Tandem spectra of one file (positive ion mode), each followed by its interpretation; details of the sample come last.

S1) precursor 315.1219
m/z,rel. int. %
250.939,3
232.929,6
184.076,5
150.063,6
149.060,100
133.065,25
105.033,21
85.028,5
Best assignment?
Likely Diethylene glycol dibenzoate, O=C(OCCOCCOC(=O)c1ccccc1)c1ccccc1 (C18H18O5, [M+H]+). Confidence 0.81. Retention time: 5.2 min.
Structure candidates for C18H18O5 [M+H]+, most likely first: Diethylene glycol dibenzoate, O=C(OCCOCCOC(=O)c1ccccc1)c1ccccc1: 0.81 | something else: 0.19

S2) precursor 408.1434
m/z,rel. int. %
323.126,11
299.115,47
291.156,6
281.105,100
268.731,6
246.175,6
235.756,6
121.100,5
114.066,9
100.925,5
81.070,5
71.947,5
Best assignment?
Fragments with one fitting formula: 114.066 C4H8N3O+. Candidate ion formulas, none certain: C15H26N3O8S+ (78% of fragment height). Retention time: 5.2 min.

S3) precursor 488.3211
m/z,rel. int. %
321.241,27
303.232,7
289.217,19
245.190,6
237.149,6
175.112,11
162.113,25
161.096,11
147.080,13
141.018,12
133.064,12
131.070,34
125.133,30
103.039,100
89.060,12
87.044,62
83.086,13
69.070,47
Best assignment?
Ion formula probably C25H46NO8+. Confidence 0.78. Retention time: 5.1 min.

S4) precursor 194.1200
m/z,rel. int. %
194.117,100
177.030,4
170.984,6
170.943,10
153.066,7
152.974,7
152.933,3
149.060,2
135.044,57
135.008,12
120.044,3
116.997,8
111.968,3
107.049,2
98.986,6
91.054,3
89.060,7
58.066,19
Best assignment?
C11H16NO2+; most likely C11H15NO2 as [M+H]+. No structure assigned. Confidence 0.84. Retention time: 5.1 min.

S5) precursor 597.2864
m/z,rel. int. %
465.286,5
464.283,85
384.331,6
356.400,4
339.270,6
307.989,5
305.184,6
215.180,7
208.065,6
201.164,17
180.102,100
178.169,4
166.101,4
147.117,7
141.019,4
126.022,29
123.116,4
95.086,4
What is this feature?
[M+NH4]+ of C26H45NO9S2; probably Taurochenodeoxycholic acid 3-sulfate, CC(CCC(=O)NCCS(=O)(=O)O)C1CCC2C3C(O)CC4CC(OS(=O)(=O)O)CCC4(C)C3CCC12C or a near isomer. Confidence 0.75. Retention time: 5.2 min.
Structure candidates for C26H45NO9S2 [M+NH4]+, most likely first: Taurochenodeoxycholic acid 3-sulfate, CC(CCC(=O)NCCS(=O)(=O)O)C1CCC2C3C(O)CC4CC(OS(=O)(=O)O)CCC4(C)C3CCC12C: 0.42 | Taurochenodeoxycholic acid 7-sulfate, CC(CCC(=O)NCCS(=O)(=O)O)C1CCC2C3C(OS(=O)(=O)O)CC4CC(O)CCC4(C)C3CCC12C: 0.08 | taurodeoxycholic acid 3-sulfate, CC(CCC(=O)NCCS(=O)(=O)O)C1CCC2C3CCC4CC(OS(=O)(=O)O)CCC4(C)C3CC(O)C12C: 0.07 | something else: 0.43

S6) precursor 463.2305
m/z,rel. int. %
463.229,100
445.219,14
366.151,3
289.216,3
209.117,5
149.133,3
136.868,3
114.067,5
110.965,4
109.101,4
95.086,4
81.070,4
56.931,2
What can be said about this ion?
Mass differences fit H2O to 445.219. Fragments with one fitting formula: 109.101 C8H13+, 95.086 C7H11+, 81.070 C6H9+. Retention time: 5.0 min.

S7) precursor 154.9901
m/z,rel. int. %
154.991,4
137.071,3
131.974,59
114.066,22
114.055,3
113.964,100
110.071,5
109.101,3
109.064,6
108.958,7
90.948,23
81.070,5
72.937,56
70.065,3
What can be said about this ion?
Reads as inorganic or metal-containing ion. Confidence 0.80. Retention time: 5.0 min.

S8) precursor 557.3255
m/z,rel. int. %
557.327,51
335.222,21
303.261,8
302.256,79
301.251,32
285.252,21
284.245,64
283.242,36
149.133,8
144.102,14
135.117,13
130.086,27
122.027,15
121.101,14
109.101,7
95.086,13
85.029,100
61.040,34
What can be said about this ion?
Fragments with one fitting formula: 144.102 C7H14NO2+, 130.086 C6H12NO2+, 85.029 C4H5O2+. Retention time: 5.2 min.

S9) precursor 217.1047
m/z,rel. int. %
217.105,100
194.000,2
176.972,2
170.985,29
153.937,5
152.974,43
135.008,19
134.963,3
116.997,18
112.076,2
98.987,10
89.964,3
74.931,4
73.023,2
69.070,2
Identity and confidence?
Reads as inorganic or metal-containing ion. A better scan would help confirm this. Confidence 0.78. Retention time: 5.3 min.

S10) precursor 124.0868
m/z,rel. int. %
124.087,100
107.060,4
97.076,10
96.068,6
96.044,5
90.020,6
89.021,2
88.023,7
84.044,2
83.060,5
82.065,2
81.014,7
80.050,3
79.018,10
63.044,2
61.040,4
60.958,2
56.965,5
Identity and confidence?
Mass differences fit NH3 to 107.060, HCN to 97.076. Composition C6H10N3+; not identified further. Retention time: 5.2 min.

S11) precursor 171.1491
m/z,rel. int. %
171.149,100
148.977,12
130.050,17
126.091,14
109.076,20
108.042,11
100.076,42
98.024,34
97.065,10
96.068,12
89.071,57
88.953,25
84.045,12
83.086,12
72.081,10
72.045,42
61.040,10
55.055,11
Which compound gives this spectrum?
Mass differences fit C2H7N to 126.091. C9H19N2O+; most likely C9H18N2O as [M+H]+. No structure assigned. Confidence 0.83. Retention time: 5.4 min.

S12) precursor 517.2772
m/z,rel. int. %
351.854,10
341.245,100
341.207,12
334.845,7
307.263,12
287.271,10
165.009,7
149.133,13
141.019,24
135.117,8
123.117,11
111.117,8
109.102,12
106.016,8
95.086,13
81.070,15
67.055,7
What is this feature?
Mass differences fit C6H8O6 to 341.245. Ion formula probably C27H42NaO8+. Confidence 0.79. Retention time: 5.3 min.

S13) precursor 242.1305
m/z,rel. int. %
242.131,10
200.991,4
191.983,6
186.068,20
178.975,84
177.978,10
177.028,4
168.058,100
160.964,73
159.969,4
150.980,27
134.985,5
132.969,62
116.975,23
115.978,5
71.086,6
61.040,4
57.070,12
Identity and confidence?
Mass differences fit C4H8 to 186.068. Likely threo-Dihydrobupropion, CC(NC(C)(C)C)C(O)c1cccc(Cl)c1 (C13H20ClNO, [M+H]+). Some main peaks are unassigned, so the spectrum may be mixed. Retention time: 5.2 min.

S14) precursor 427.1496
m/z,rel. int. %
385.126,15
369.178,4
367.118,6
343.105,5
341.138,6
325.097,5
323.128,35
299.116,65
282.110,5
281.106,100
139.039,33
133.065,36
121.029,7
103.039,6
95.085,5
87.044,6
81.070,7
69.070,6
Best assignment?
Fragments with one fitting formula: 103.039 C4H7O3+, 87.044 C4H7O2+, 81.070 C6H9+. Candidate ion formulas, none certain: C22H23N2O7+ (94% of fragment height). Top candidate: [M+H]+ of C22H22N2O7. Retention time: 5.2 min.

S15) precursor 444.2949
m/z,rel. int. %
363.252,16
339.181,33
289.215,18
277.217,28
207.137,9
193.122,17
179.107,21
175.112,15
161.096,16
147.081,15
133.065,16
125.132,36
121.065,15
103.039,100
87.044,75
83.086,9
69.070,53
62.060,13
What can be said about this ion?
Ion formula probably C23H42NO7+. Confidence 0.76. Retention time: 5.1 min.

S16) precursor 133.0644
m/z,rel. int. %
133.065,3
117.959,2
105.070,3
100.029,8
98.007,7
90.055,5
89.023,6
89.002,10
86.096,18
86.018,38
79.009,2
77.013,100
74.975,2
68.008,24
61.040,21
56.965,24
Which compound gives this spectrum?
Fragments with one fitting formula: 86.096 C5H12N+. Often a marker: 86.096 (leucine or isoleucine immonium); isomers are possible. Retention time: 5.2 min.

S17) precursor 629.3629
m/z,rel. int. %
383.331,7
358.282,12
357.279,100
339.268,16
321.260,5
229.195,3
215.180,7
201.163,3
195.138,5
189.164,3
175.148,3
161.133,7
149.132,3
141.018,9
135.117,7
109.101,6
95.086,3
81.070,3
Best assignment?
Fragments with one fitting formula: 161.133 C12H17+, 135.117 C10H15+, 109.101 C8H13+. Candidate ion formulas, none certain: C31H53N2O11+ (96% of fragment height). Retention time: 5.0 min.

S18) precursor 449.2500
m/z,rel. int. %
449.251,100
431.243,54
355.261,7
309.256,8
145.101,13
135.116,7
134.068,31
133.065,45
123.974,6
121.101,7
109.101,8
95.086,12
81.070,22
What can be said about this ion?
C23H38NaO7+; most likely C23H38O7 as [M+Na]+. No structure assigned. A better scan would help confirm this. Confidence 0.87. Retention time: 5.0 min.
Structure candidates for C23H38O7 [M+Na]+, most likely first: CCCCCC(O)C=CC1C2CC(OO2)C1CC=CCCCC(=O)OCC(O)CO: 0.08 | 2-glyceryl-prostaglandin H2, CCCCCC(O)C=CC1C2CC(OO2)C1CC=CCCCC(=O)OC(CO)CO: 0.06 | Prostaglandin E2-1-glyceryl ester, CCCCCC(O)C=CC1C(O)CC(=O)C1CC=CCCCC(=O)OCC(O)CO: 0.04 | something else: 0.82

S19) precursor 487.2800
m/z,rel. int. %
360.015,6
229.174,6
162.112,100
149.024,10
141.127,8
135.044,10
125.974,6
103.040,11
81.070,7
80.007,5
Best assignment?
Fragments with one fitting formula: 162.112 C7H16NO3+, 103.040 C4H7O3+, 81.070 C6H9+. Retention time: 5.4 min.

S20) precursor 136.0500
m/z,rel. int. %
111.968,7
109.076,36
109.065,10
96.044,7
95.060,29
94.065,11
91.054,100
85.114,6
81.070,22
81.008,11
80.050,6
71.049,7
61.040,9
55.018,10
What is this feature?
Fragments with one fitting formula: 91.054 C7H7+, 81.070 C6H9+, 55.018 C3H3O+. Often a marker: 91.054 (benzyl or tropylium); isomers are possible. Retention time: 5.3 min.

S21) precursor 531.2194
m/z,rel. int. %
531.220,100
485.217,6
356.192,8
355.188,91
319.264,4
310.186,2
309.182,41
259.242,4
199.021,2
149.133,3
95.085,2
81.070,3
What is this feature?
Mass differences fit C6H8O6 to 355.188. C26H36NaO10+; most likely C26H36O10 as [M+Na]+. No structure assigned. Confidence 0.88. Retention time: 5.2 min.

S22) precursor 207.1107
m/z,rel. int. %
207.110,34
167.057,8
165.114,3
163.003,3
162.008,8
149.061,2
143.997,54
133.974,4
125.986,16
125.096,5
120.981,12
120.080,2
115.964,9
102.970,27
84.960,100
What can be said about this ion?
Ion formula probably C9H16N2NaO2+. Another ion of the same compound would help confirm this. Some main peaks are unassigned, so the spectrum may be mixed. Retention time: 5.4 min.

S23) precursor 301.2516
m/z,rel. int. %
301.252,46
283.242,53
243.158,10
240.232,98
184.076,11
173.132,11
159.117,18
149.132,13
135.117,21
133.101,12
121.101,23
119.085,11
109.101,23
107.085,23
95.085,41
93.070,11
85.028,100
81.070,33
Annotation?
Mass differences fit H2O to 283.242. C21H33O+; most likely C21H32O as [M+H]+. No structure assigned. Likely class: Steroids and steroid derivatives. Confidence 0.81. Retention time: 5.0 min.

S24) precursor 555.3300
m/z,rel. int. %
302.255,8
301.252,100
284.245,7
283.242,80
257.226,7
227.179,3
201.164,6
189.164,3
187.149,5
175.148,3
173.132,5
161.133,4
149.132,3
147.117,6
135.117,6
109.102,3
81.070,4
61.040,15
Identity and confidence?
C28H47N2O9+; most likely C28H43NO9 as [M+NH4]+. No structure assigned. Confidence 0.73. Retention time: 5.3 min.
Structure candidates for C28H43NO9 [M+NH4]+, most likely first: CC(=O)C1CCC2C3CCC4CC(OC(=O)NC5OC(C(=O)O)C(O)C(O)C5O)CCC4(C)C3CCC12C (in silico): 0.13 | something else: 0.87

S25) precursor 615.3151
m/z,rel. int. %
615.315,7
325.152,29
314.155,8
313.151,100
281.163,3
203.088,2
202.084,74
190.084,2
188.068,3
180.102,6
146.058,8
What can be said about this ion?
Likely Urobilinogen, CCC1=C(C)C(Cc2[nH]c(Cc3[nH]c(CC4NC(=O)C(C)=C4CC)c(C)c3CCC(=O)O)c(CCC(=O)O)c2C)NC1=O (C33H44N4O6, [M+Na]+). Likely class: Tetrapyrroles and derivatives. Confidence 0.74. Retention time: 5.1 min.
Structure candidates for C33H44N4O6 [M+Na]+, most likely first: Urobilinogen, CCC1=C(C)C(Cc2[nH]c(Cc3[nH]c(CC4NC(=O)C(C)=C4CC)c(C)c3CCC(=O)O)c(CCC(=O)O)c2C)NC1=O: 0.74 | CCC1=C(C)C(Cc2[nH]c(Cc3[nH]c(CC4NC(=O)C(CC)=C4C)c(C)c3CCC(=O)O)c(CCC(=O)O)c2C)NC1=O: 0.08 | something else: 0.18

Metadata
Organism or sample type: Homo sapiens
Mass spectrometer: Q Exactive
Preparation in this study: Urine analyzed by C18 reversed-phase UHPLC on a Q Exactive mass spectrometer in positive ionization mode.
Material: urine
Clinical group: healthy
Method: C18 RP-UHPLC positive mode, Q Exactive
Study: SEED Grants - - Urine
